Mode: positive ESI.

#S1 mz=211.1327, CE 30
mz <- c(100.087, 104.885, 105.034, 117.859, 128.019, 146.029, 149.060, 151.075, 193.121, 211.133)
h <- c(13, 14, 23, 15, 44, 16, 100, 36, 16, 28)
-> Best ion formula, uncertain: C12H19O3+. The call may need more than this one scan. The spectrum may be mixed. Observed at 28.0 min.
Peak assignments: m/z 105.034 C7H5O+; m/z 149.060 C9H9O2+ (C3H10O lost); m/z 151.075 C9H11O2+ (C3H8O lost); m/z 211.133 C12H19O3+ (precursor)

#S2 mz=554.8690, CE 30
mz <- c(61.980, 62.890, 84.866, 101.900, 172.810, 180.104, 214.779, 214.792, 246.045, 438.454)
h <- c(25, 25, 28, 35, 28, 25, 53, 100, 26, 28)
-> Reads as inorganic or metal-containing ion. Observed at 27.1 min.

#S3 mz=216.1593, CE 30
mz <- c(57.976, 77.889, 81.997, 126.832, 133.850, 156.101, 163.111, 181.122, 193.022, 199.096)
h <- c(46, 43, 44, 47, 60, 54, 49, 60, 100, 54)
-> Best ion formula, uncertain: C11H22NO3+. The call may need more than this one scan. Much of the strong signal is not assigned to this ion. The spectrum may be mixed. Observed at 28.0 min.

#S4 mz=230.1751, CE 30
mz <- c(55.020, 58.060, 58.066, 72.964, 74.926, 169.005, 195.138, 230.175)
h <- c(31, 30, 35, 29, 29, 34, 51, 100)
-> Best ion formula, uncertain: C12H24NO3+. Observed at 27.1 min.

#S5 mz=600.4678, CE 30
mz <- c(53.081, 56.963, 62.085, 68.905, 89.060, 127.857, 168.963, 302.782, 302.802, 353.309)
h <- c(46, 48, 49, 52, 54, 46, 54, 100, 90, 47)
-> Best ion formula, uncertain: C30H66NO10+. Much of the strong signal is not assigned to this ion. Observed at 27.3 min.

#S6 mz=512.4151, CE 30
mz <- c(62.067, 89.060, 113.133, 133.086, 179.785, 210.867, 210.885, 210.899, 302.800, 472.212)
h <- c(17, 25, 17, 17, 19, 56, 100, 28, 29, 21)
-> No confident match or formula. Observed at 27.4 min.

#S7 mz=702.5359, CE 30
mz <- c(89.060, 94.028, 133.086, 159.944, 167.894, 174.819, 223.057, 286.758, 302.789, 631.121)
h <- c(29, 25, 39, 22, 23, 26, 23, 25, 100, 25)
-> No confident match or formula. Observed at 27.6 min.

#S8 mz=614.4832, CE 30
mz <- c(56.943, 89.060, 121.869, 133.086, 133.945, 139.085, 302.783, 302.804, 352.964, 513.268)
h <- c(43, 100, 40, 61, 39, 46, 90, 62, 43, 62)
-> Best ion formula, uncertain: C31H68NO10+. Much of the strong signal is not assigned to this ion. Observed at 27.6 min.

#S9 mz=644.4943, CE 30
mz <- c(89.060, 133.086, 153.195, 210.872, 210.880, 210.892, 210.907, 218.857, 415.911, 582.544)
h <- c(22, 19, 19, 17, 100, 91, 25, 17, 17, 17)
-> No annotation. Observed at 27.2 min.

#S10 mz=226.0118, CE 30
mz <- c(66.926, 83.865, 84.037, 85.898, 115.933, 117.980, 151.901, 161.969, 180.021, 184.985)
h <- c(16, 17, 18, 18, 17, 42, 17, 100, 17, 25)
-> Reads as inorganic or metal-containing ion. The spectrum may be mixed. Observed at 28.1 min.

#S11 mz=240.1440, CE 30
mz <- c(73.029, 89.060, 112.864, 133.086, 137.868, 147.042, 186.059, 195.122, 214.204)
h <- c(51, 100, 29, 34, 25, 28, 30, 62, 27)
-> [M+NH4]+ of C9H18O6; a weak lead is 2-[2-[2-(2-hydroxyethoxy)ethoxy]ethoxy]ethyl formate, O=COCCOCCOCCOCCO or something close to it. Likely class: Carboxylic acids and derivatives. The spectrum may be mixed. Observed at 28.1 min.
Peak assignments: m/z 73.029 C3H5O2+; m/z 89.060 C4H9O2+; m/z 133.086 C6H13O3+; m/z 195.122 C8H19O5+ (CH3NO lost)
Chance of each structure for C9H18O6 [M+NH4]+: 2-[2-[2-(2-hydroxyethoxy)ethoxy]ethoxy]ethyl formate, O=COCCOCCOCCOCCO, p=41%; something else, p=59%

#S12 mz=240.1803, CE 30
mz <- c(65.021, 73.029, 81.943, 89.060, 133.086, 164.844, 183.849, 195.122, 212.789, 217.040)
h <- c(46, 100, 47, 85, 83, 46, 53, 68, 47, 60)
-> Best ion formula, uncertain: C10H26NO5+. The call may need more than this one scan. Much of the strong signal is not assigned to this ion. Observed at 27.2 min.

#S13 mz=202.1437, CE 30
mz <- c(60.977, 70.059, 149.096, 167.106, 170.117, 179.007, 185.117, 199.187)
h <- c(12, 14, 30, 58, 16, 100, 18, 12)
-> Best ion formula, uncertain: C10H20NO3+. The call may need more than this one scan. The spectrum may be mixed. Observed at 26.6 min.

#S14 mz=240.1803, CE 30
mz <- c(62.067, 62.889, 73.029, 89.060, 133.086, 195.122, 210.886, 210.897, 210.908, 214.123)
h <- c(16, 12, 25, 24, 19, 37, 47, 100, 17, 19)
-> The ion is C10H26NO5+. This scan alone may not settle the call. Much of the strong signal is not assigned to this ion. The spectrum may be mixed. Observed at 27.9 min.

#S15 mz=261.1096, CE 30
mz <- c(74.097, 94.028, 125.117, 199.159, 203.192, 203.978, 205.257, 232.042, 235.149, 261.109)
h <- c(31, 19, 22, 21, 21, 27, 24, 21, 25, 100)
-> The ion is C10H22KO5+. This ion alone may not settle the call. Much of the strong signal is not assigned to this ion. Observed at 27.8 min.

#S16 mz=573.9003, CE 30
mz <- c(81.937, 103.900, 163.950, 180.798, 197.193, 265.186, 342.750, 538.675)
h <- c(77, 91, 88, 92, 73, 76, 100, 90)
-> Reads as inorganic or metal-containing ion. Observed at 26.8 min.

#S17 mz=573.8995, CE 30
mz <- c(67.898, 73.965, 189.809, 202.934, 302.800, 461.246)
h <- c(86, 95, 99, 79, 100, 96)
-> Reads as inorganic or metal-containing ion. Observed at 28.0 min.

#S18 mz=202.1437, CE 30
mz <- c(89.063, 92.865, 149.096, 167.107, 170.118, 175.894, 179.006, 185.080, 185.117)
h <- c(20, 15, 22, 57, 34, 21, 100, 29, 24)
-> The ion is C10H20NO3+. The spectrum may be mixed. Observed at 27.1 min.

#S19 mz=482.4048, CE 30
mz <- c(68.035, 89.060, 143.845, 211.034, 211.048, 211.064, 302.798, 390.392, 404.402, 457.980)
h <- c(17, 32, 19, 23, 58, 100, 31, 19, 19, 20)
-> No annotation. Observed at 28.3 min.

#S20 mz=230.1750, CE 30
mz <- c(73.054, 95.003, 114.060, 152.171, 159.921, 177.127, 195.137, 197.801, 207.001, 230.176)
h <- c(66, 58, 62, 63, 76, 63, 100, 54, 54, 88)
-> Best ion formula, uncertain: C12H24NO3+. Much of the strong signal is not assigned to this ion. Observed at 27.9 min.

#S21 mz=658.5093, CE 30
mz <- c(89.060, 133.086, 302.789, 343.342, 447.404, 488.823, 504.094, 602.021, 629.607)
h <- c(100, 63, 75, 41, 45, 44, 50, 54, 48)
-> Best ion formula, uncertain: C33H72NO11+. Much of the strong signal is not assigned to this ion. Observed at 28.0 min.

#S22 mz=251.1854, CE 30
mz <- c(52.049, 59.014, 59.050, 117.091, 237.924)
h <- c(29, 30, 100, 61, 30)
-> Best ion formula, uncertain: C12H27O5+. Likely class: Organooxygen compounds. The spectrum may be mixed. Observed at 26.5 min.
Peak assignments: m/z 59.050 C3H7O+; m/z 117.091 C6H13O2+
Chance of each structure for C12H26O5 [M+H]+: Tetrapropylene glycol, CC(O)COC(C)COC(C)COC(C)CO, p=34%; CC(O)COC(C)COCC(C)OCC(C)O, p=3%; something else, p=63%

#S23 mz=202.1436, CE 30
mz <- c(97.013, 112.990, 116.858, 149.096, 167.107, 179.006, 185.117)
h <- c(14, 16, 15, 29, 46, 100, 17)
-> Likely formula C10H16O3 ([M+NH4]+, ion C10H20NO3+). The spectrum may be mixed. Observed at 28.1 min.

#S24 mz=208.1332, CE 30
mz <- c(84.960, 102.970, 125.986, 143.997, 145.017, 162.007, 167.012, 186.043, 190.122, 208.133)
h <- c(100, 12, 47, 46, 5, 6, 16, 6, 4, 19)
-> Best ion formula, uncertain: C12H18NO2+. The call may need more than this one scan. Much of the strong signal is not assigned to this ion. The spectrum may be mixed. Observed at 26.5 min.

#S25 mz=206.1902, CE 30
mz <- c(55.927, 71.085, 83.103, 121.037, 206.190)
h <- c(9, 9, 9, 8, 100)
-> Best ion formula, uncertain: C14H24N+. The spectrum may be mixed. Observed at 27.7 min.

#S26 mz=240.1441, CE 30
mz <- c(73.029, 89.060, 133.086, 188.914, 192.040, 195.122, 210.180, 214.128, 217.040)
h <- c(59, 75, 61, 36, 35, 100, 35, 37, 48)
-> Best ion formula, uncertain: C9H22NO6+. The call may need more than this one scan. The spectrum may be mixed. Observed at 27.0 min.
Peak assignments: m/z 73.029 C3H5O2+; m/z 89.060 C4H9O2+; m/z 133.086 C6H13O3+; m/z 195.122 C8H19O5+ (CH3NO lost)
Chance of each structure for C9H18O6 [M+NH4]+: 2-[2-[2-(2-hydroxyethoxy)ethoxy]ethoxy]ethyl formate, O=COCCOCCOCCOCCO, p=39%; something else, p=61%

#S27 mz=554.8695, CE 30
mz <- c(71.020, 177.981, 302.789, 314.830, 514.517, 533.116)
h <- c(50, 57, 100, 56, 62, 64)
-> Reads as inorganic or metal-containing ion. Observed at 26.4 min.

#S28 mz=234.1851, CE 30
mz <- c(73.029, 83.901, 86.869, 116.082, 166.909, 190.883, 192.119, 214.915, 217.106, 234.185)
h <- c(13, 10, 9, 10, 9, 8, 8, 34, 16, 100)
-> No confident match or formula. The spectrum may be mixed. Observed at 27.1 min.

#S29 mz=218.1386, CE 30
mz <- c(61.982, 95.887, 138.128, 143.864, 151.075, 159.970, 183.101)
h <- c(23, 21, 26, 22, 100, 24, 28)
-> Best ion formula, uncertain: C10H20NO4+. The spectrum may be mixed. Observed at 28.0 min.
Peak assignments: m/z 138.128 C9H16N+ (CH4O4 lost); m/z 151.075 C9H11O2+ (CH9NO2 lost); m/z 183.101 C10H15O3+ (H2O + NH3 lost)

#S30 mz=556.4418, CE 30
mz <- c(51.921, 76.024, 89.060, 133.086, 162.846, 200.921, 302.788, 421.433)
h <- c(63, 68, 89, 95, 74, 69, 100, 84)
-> Best ion formula, uncertain: C28H62NO9+. Much of the strong signal is not assigned to this ion. Observed at 27.8 min.

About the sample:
MS platform: Thermo Q Exactive HF-X Orbitrap
Run type: pooled QC
Method: data-dependent MS2, positive mode
Run details: chromatography: Reversed phase; Thermo Accucore C30 (150 x 2.1mm,2.6um); material: Hep3B Cells
Data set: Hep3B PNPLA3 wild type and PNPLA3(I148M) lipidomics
